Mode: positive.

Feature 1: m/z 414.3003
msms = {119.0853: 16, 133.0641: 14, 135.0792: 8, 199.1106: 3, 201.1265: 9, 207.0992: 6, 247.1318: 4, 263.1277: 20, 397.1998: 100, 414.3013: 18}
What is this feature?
Tentative composition C26H40NO3+. Some main peaks are unassigned, so the spectrum may be mixed. It comes off at 1.2 min.

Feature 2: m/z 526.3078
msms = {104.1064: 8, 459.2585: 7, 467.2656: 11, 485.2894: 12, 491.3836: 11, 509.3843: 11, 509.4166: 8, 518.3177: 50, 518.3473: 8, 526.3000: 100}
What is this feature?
By mass alone: 104.1064 C5H14NO+. No formula scored well. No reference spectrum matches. It comes off at 1.6 min.

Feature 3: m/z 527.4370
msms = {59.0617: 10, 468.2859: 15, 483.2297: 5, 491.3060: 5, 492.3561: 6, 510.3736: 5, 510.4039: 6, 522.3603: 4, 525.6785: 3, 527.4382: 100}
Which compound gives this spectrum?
No formula scored well. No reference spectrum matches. It comes off at 1.8 min.

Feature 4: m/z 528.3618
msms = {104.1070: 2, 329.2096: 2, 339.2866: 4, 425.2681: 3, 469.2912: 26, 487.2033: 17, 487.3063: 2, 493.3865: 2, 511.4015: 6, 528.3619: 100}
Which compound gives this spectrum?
Precursor loses C3H9N to 469.2912. By mass alone: 104.1070 C5H14NO+. No formula scored well. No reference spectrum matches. It comes off at 1.8 min.

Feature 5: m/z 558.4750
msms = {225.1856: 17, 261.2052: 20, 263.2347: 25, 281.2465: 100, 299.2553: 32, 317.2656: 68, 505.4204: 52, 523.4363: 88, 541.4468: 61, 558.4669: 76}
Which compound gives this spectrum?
Precursor loses NH3 to 541.4468, H2O + NH3 to 523.4363. No formula scored well. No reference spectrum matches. It comes off at 2.0 min.

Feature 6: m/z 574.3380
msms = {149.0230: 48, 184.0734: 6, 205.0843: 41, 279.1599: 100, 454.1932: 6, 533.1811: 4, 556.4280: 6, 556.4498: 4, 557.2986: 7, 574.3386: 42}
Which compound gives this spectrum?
No formula scored well. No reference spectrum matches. It comes off at 2.2 min.

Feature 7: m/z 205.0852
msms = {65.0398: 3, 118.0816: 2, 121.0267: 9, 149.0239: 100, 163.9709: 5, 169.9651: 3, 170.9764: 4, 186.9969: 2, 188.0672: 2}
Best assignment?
Likely Monobutyl phthalate, CCCCOC(=O)c1ccccc1C(=O)O or a close isomer (C12H14O4, [M+H-H2O]+). Class: Benzene and substituted derivatives. It comes off at 2.3 min.
Fragment ions: m/z 149.0239 C8H5O3+ (loss of C4H8)
Candidates for C12H14O4 [M+H-H2O]+, with the chance of each: Monobutyl phthalate, CCCCOC(=O)c1ccccc1C(=O)O 39% | none of these 61%

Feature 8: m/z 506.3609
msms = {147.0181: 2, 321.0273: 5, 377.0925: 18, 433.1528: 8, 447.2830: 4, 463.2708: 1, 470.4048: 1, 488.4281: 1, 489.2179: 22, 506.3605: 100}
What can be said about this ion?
Tentative composition C26H53NO6P+. It comes off at 2.4 min.

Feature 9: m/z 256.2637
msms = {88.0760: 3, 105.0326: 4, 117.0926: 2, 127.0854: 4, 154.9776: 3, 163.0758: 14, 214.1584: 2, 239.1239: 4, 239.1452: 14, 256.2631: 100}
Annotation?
Tentative composition C16H34NO+. It comes off at 2.5 min.

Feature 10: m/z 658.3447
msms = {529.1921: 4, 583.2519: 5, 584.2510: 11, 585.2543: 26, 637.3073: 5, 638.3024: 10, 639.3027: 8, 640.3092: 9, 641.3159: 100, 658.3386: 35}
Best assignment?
Tentative formulas, best first: C36H49N3NaO7+, score 0.12; C39H46F2N3O4+, score 0.10. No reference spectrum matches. It comes off at 2.6 min.

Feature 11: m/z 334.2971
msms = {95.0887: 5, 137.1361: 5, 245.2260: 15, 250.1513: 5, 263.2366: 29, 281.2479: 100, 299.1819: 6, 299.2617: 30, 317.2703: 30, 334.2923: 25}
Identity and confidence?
Tentatively 9,10-Dihydroxystearic acid, CCCCCCCCC(O)C(O)CCCCCCCC(=O)O or a related isomer (C18H36O4, [M+NH4]+). Class: Fatty Acyls. It comes off at 2.9 min.
Fragment ions: m/z 334.2923 C18H40NO4+ precursor | m/z 317.2703 C18H37O4+ (loss of NH3) | m/z 281.2479 C18H33O2+ (loss of 2 H2O + NH3) | m/z 263.2366 C18H31O+ (loss of H9NO3) | m/z 245.2260 C18H29+ (loss of H11NO4)
Candidates for C18H36O4 [M+NH4]+, with the chance of each: 9,10-Dihydroxystearic acid, CCCCCCCCC(O)C(O)CCCCCCCC(=O)O 51% | 9,18-dihydroxyoctadecanoic acid, O=C(O)CCCCCCCC(O)CCCCCCCCCO 11% | 10,18-dihydroxyoctadecanoic acid, O=C(O)CCCCCCCCC(O)CCCCCCCCO 10% | 11,18-dihydroxyoctadecanoic acid, O=C(O)CCCCCCCCCC(O)CCCCCCCO 7% | none of these 21%

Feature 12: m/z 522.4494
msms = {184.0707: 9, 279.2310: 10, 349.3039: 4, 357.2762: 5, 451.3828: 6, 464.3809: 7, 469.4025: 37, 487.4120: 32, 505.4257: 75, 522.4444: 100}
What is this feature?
Precursor loses NH3 to 505.4257, H2O + NH3 to 487.4120. Tentative formulas, best first: C32H60NO4+, score 0.77. If right, neutral C32H56O4, [M+NH4]+. Assuming C32H60NO4+: main product ions: 505.4257 C32H57O4+, 487.4120 C32H55O3+, 469.4025 C32H53O2+, 279.2310 C18H31O2+. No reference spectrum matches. It comes off at 3.0 min.

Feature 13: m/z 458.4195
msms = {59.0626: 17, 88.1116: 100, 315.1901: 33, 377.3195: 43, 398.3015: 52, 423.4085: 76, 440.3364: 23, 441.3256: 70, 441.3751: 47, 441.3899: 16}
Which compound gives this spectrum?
By mass alone: 88.1116 C5H14N+. No formula scored well. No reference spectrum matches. It comes off at 3.6 min.

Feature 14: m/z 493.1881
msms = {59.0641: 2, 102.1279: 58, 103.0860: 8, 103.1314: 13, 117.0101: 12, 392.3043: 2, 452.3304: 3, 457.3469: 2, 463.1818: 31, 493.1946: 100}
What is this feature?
By mass alone: 103.0860 C4H11N2O+, 102.1279 C6H16N+. No formula scored well. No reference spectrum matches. It comes off at 3.7 min.

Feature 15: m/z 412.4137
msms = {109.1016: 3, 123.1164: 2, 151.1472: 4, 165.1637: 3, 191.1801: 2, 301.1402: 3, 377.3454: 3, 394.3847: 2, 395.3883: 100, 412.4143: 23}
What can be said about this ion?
Ion C26H54NO2+, likely [M+NH4]+ of C26H50O2; structure open. Class: Fatty Acyls. It comes off at 3.8 min.
Fragment ions: m/z 412.4143 C26H54NO2+ precursor | m/z 395.3883 C26H51O2+ (loss of NH3)

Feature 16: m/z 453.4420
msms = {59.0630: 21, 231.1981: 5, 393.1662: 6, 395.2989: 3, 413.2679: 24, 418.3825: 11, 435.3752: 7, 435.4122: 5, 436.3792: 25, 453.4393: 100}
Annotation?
Tentative composition C28H57N2O2+. This ion alone may not settle the call. It comes off at 3.8 min.

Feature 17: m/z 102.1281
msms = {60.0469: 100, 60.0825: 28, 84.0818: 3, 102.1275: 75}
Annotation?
Tentative composition C6H16N+. Some main peaks are unassigned, so the spectrum may be mixed. It comes off at 3.8 min.

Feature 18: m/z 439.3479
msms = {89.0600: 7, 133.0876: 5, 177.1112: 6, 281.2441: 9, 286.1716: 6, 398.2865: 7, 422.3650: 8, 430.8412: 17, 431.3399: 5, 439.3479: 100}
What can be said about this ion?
By mass alone: 89.0600 C4H9O2+. No formula scored well. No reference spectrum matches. It comes off at 3.9 min.

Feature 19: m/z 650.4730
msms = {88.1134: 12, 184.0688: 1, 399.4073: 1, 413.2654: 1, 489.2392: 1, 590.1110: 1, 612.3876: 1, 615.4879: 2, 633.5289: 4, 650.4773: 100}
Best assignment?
Tentative composition C34H69NO8P+. It comes off at 3.9 min.

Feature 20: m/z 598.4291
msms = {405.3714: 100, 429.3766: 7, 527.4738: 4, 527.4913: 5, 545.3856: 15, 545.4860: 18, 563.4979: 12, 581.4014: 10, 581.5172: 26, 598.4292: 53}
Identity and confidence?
Ion C33H60NO8+, likely [M+NH4]+ of C33H56O8; structure open. A better scan would help confirm this. It comes off at 3.9 min.
Fragment ions: m/z 598.4292 C33H60NO8+ precursor | m/z 581.4014 C33H57O8+ (loss of NH3) | m/z 545.3856 C33H53O6+ (loss of 2 H2O + NH3) | m/z 405.3714 C27H49O2+
Candidates for C33H56O8 [M+NH4]+, with the chance of each: CCCCCCCCCCCCCCCCCCCCCc1cc(O)cc(OC2OC(C(=O)O)C(O)C(O)C2O)c1 (in silico) 17% | none of these 83%

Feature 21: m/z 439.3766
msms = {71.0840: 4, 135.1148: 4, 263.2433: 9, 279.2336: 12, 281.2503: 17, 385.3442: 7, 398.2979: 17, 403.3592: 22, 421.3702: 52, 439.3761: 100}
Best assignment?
Tentative composition C27H51O4+. This ion alone may not settle the call. It comes off at 4.1 min.

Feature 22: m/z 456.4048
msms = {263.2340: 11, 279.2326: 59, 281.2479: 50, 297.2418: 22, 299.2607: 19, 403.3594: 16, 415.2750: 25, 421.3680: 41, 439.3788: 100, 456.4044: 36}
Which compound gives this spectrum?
Tentative composition C27H54NO4+. It comes off at 4.1 min.
Fragment ions: m/z 456.4044 C27H54NO4+ precursor | m/z 439.3788 C27H51O4+ (loss of NH3) | m/z 421.3680 C27H49O3+ (loss of H2O + NH3) | m/z 403.3594 C27H47O2+ (loss of 2 H2O + NH3) | m/z 297.2418 C18H33O3+ | m/z 281.2479 C18H33O2+

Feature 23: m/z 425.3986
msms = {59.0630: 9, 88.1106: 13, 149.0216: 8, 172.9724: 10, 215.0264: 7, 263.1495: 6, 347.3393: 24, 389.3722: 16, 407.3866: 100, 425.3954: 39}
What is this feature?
Tentative composition C27H53O3+. It comes off at 4.3 min.
Fragment ions: m/z 425.3954 C27H53O3+ precursor | m/z 407.3866 C27H51O2+ (loss of H2O)
Candidates for C27H52O3 [M+H]+, with the chance of each: 14-oxoheptacosanoic acid, CCCCCCCCCCCCCC(=O)CCCCCCCCCCCCC(=O)O 8% | CCCCCC(C)(O)CCCC(C)CCCC1(C)CCC2CC(O)C(C)C(C)C2O1 5% | 10-oxoheptacosanoic acid, CCCCCCCCCCCCCCCCCC(=O)CCCCCCCCC(=O)O 3% | none of these 84%

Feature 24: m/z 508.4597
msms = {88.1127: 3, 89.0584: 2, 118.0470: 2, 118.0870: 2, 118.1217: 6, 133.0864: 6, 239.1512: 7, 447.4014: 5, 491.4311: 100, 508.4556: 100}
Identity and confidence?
Tentatively 2-[2-[2-[2-(2-octadecoxyethoxy)ethoxy]ethoxy]ethoxy]ethanol, CCCCCCCCCCCCCCCCCCOCCOCCOCCOCCOCCO or a related isomer (C28H58O6, [M+NH4]+). Class: Organooxygen compounds. It comes off at 4.5 min.
Fragment ions: m/z 508.4556 C28H62NO6+ precursor | m/z 491.4311 C28H59O6+ (loss of NH3)
Candidates for C28H58O6 [M+NH4]+, with the chance of each: 2-[2-[2-[2-(2-octadecoxyethoxy)ethoxy]ethoxy]ethoxy]ethanol, CCCCCCCCCCCCCCCCCCOCCOCCOCCOCCOCCO 54% | CC(C)CCCCCCCCCCCCCCCOCCOCCOCCOCCOCCO 3% | none of these 43%

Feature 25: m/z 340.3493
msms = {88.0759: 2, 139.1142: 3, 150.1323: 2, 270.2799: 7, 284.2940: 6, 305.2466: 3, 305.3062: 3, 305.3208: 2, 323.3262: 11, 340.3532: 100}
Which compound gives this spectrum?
By mass alone: 88.0759 C4H10NO+. No formula scored well. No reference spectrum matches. It comes off at 4.5 min.

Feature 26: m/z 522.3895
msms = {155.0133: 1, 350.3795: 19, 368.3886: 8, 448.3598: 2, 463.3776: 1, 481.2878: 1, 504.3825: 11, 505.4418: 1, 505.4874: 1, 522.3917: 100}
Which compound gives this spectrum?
Tentatively the lipid LPE O-22:1 (C27H56NO6P, [M+H]+). It comes off at 4.7 min.
Fragment ions: m/z 522.3917 C27H57NO6P+ precursor | m/z 504.3825 C27H55NO5P+ (loss of H2O) | m/z 368.3886 C24H50NO+ | m/z 350.3795 C24H48N+

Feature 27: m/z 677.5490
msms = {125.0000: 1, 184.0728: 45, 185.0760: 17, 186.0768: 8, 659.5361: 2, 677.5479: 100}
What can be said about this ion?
Tentatively the lipid SM 32:1;O2 (C37H75N2O6P, [M+H]+). What was isolated is the M+2 isotope of that ion. It comes off at 5.1 min.

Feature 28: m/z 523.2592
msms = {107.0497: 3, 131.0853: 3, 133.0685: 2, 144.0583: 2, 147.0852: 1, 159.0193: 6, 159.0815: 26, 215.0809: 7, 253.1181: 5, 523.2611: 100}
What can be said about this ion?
By mass alone: 131.0853 C10H11+, 107.0497 C7H7O+. No formula scored well. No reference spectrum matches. It comes off at 5.2 min.

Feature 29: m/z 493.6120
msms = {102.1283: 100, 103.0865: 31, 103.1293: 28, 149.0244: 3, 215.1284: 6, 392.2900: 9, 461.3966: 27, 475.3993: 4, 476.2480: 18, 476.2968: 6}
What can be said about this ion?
By mass alone: 103.0865 C4H11N2O+, 102.1283 C6H16N+. No formula scored well. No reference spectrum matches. It comes off at 5.4 min.

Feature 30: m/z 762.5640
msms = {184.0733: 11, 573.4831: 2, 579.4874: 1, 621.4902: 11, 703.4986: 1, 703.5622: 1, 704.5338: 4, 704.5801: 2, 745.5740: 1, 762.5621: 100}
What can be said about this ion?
Tentative composition C41H81NO9P+. It comes off at 5.7 min.

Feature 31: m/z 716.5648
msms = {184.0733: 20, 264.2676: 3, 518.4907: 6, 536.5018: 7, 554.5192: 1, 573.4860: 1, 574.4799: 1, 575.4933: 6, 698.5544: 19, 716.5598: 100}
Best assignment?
Precursor loses H2O to 698.5544, C6H12O6 to 536.5018. No formula scored well. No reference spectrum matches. It comes off at 6.0 min.

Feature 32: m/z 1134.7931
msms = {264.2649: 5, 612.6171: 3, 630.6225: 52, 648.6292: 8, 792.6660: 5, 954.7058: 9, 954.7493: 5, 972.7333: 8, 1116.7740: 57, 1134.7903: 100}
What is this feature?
Ion C60H112NO18+, likely [M+H]+ of C60H111NO18; structure open. Class: Sphingolipids. It comes off at 7.5 min.
Fragment ions: m/z 1134.7903 C60H112NO18+ precursor | m/z 1116.7740 C60H110NO17+ (loss of H2O) | m/z 972.7333 C54H102NO13+ | m/z 954.7493 C51H104NO14+ | m/z 648.6292 C42H82NO3+
Candidates for C60H111NO18 [M+H]+, with the chance of each: CCCCCCCCCC=CCCC=CC(O)C(COC1OC(CO)C(OC2OC(CO)C(OC3OC(CO)C(O)C(O)C3O)C(O)C2O)C(O)C1O)NC(=O)CCCCCCCCCCCCCCCCCCCCCCC 13% | CCCCCCCCCCCCCCCCCCCCCCCCCCCCCC=CCCC=CC(O)C(COC1OC(CO)C(OC2OC(CO)C(OC3OC(CO)C(O)C(O)C3O)C(O)C2O)C(O)C1O)NC(=O)CCC 9% | CCCC=CCCC=CC(O)C(COC1OC(CO)C(OC2OC(CO)C(OC3OC(CO)C(O)C(O)C3O)C(O)C2O)C(O)C1O)NC(=O)CCCCCCCCCCCCCCCCCCCCCCCCCCCCC 5% | iGb3Cer d18:1/24:1, CCCCCCCCC=CCCCCCCCCCCCCCC(=O)NC(COC1OC(CO)C(OC2OC(CO)C(O)C(OC3OC(CO)C(O)C(O)C3O)C2O)C(O)C1O)C(O)C=CCCCCCCCCCCCCC 4% | CCCCCCCCCCCCCCCCCCCCCCCCCCCCC=CCCC=CC(O)C(COC1OC(CO)C(OC2OC(CO)C(OC3OC(CO)C(O)C(O)C3O)C(O)C2O)C(O)C1O)NC(=O)CCCC 4% | none of these 65%

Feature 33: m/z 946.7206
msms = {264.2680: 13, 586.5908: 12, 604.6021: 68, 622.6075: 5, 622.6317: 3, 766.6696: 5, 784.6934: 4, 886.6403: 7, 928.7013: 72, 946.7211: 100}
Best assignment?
The ion is C52H100NO13+. Class: Sphingolipids. It comes off at 7.7 min.
Fragment ions: m/z 946.7211 C52H100NO13+ precursor | m/z 766.6696 C50H88NO4+ | m/z 604.6021 C40H78NO2+ | m/z 586.5908 C40H76NO+ | m/z 264.2680 C18H34N+

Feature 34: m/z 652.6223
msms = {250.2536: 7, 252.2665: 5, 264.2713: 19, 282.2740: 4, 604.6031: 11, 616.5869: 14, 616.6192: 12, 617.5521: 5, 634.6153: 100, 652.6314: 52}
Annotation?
Precursor loses H2O to 634.6153. Tentative formulas, best first: C41H82NO4+, score 0.92. If right, neutral C41H81NO4, [M+H]+. Assuming C41H82NO4+: fragment formulas: 634.6153 C41H80NO3+, 604.6031 C40H78NO2+, 250.2536 C17H32N+. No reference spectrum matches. It comes off at 8.4 min.

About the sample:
Sample origin: Homo sapiens
Run details: material: plasma; neuropathy: no neuropathy; method: reversed-phase LC-MS QTOF positive mode; clinical group: Pre-diabetic
Dataset: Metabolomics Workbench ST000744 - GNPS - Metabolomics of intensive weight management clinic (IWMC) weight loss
